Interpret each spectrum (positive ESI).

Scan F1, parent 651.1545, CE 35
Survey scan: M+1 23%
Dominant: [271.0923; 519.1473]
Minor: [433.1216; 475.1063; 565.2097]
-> Candidate ion formulas, none certain: C21H37N2O17P2+ 0.35. Eluted at 48.2 min.

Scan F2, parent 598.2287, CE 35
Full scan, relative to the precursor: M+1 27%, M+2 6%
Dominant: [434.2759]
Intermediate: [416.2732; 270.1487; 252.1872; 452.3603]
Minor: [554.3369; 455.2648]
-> Candidate ion formulas, none certain: C26H41NNaO11S+ 0.17. Eluted at 47.9 min.

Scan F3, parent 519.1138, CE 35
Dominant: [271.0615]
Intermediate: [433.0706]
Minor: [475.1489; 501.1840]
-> Best ion formula, uncertain: C24H23O13+. This scan alone may not settle the call. The spectrum may be mixed. Eluted at 48.0 min.

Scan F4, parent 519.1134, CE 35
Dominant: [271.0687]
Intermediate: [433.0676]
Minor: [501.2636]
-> Best ion formula, uncertain: C24H23O13+. This scan alone may not settle the call. The spectrum may be mixed. Eluted at 47.9 min.

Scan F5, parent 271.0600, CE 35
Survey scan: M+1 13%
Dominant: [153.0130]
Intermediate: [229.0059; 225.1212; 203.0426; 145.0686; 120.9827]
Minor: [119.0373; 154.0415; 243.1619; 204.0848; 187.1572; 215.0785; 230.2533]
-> Best ion formula, uncertain: C15H11O5+. This scan alone may not settle the call. Much of the strong signal is not assigned to this ion. Eluted at 47.7 min.

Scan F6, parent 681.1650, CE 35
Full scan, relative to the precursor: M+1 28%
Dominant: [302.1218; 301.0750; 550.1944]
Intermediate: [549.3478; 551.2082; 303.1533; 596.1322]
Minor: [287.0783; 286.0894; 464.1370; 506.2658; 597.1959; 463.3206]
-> Candidate ion formulas, none certain: C41H27F2N2O4S+ 0.26. Eluted at 48.2 min.

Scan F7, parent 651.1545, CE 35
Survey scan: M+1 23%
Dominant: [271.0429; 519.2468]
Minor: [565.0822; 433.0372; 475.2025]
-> The ion is C29H31O17+. This scan alone may not settle the call. Eluted at 48.3 min.

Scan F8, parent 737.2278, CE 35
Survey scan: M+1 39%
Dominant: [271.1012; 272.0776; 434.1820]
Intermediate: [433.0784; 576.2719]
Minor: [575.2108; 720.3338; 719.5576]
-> Candidate ion formulas, none certain: C33H38N4NaO14+ 0.10. Eluted at 47.3 min.

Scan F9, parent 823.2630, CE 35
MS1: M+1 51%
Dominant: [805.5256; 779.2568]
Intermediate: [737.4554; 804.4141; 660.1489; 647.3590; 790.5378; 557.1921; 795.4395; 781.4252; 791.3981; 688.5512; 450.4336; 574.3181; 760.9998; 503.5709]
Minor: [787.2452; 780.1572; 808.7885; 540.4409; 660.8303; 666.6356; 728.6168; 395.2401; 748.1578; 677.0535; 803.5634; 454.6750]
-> Best ion formula, uncertain: C36H48NaO20+. Much of the strong signal is not assigned to this ion. Eluted at 47.2 min.

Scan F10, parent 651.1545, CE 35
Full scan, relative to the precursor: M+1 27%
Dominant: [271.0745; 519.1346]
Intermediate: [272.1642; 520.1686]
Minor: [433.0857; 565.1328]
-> The ion is C29H31O17+. This scan alone may not settle the call. Eluted at 48.3 min.
Fragment ions: 519.1346 C21H27O15+ (loss of C8H4O2); 271.0745 C19H11O2+

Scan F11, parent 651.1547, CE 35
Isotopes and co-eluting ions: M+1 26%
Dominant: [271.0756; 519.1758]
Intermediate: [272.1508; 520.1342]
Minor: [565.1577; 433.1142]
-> The ion is C29H31O17+. This scan alone may not settle the call. Eluted at 48.4 min.
Fragment ions: 565.1577 C26H29O14+ (loss of C3H2O3); 520.1342 C28H24O10+•; 433.1142 C21H21O10+; 271.0756 C19H11O2+

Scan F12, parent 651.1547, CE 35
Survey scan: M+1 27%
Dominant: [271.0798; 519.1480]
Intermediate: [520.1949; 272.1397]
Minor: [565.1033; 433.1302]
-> The ion is C29H31O17+. This scan alone may not settle the call. Eluted at 48.4 min.

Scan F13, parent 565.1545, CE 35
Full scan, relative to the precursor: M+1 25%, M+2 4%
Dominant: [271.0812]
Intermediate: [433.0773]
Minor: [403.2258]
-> The ion is C26H29O14+. This scan alone may not settle the call. Eluted at 47.3 min.
Ranked candidates for C26H28O14 [M+H]+: Apiin, O=c1cc(-c2ccc(O)cc2)oc2cc(OC3OC(CO)C(O)C(O)C3OC3OCC(O)(CO)C3O)cc(O)c12, p=0.23; none of these, p=0.77
Fragment ions: 433.0773 C20H17O11+ (loss of C6H12O3); 271.0812 C12H15O7+

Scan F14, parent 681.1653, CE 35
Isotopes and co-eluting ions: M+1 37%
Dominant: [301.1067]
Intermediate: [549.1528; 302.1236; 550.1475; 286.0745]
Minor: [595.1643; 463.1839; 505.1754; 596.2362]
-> Candidate ion formulas, none certain: C24H34N4O17P+ 0.09. Eluted at 48.2 min.

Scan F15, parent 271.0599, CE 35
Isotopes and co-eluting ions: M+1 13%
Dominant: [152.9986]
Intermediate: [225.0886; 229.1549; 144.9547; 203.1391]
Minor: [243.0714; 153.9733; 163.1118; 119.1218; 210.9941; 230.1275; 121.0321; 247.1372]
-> Best ion formula, uncertain: C15H11O5+. This scan alone may not settle the call. Eluted at 47.7 min.

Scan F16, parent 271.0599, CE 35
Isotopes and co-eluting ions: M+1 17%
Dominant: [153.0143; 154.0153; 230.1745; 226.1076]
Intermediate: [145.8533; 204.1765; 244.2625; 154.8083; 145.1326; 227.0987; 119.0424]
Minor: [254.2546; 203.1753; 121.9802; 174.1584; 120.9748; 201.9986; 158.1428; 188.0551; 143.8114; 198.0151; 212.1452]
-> Best ion formula, uncertain: C15H11O5+. This scan alone may not settle the call. Much of the strong signal is not assigned to this ion. Eluted at 47.8 min.

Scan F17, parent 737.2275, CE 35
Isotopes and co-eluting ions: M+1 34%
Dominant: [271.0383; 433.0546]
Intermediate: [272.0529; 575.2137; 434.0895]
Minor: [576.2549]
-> Candidate ion formulas, none certain: C33H38N4NaO14+ 0.14. Eluted at 47.4 min.

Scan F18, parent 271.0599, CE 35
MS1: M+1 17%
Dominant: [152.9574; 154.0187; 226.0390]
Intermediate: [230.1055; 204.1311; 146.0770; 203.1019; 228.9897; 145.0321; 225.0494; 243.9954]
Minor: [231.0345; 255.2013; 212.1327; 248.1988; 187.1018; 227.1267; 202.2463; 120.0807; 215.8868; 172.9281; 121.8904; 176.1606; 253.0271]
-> Best ion formula, uncertain: C15H11O5+. This scan alone may not settle the call. Much of the strong signal is not assigned to this ion. Eluted at 47.8 min.

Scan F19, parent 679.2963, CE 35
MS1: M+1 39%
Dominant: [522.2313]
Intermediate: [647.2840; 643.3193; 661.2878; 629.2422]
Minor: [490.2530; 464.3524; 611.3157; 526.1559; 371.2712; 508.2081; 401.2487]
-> Precursor loses H2O to 661.2878, HCl to 643.3193. Eluted at 47.7 min.

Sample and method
Listed for the study as a whole: Petroselinum crispum, blank sample
Mass spectrometer: LTQ-FT (Thermo Fisher Scientific)
Run details: cultivar: Paramount; tissue: shoot; organism: Petroselinum crispum; treatment: cultivation shelf grown
Dataset: LC-MS analysis of parsley
Accession: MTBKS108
